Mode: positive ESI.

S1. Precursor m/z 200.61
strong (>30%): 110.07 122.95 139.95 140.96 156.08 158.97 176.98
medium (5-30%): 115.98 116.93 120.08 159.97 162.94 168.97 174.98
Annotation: Reads as inorganic or metal-containing ion. Confidence 0.65. Retention time: 2.4 min.

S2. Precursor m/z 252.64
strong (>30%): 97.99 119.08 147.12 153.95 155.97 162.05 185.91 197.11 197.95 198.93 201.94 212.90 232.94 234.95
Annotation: Reads as inorganic or metal-containing ion. Confidence 0.65. Retention time: 4.7 min.

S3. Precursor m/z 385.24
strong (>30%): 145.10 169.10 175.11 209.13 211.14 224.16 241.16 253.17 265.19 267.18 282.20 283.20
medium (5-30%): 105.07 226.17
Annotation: Tentative composition C24H33O4+. Retention time: 6.0 min.

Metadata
Sample origin: Homo sapiens
MS platform: maXis
Preparation in this study: Sputum extracted sequentially with ethyl acetate then methanol, dried and redissolved in methanol. Bruker maXis qTOF, water/acetonitrile gradient with 0.1% formic acid, 840 s run, positive ion data-dependent MS/MS.
Run details: material: sputum; extract: ethyl acetate then methanol; method: Bruker maXis qTOF, positive mode, LC-MS/MS; clinical group: cystic fibrosis
Title: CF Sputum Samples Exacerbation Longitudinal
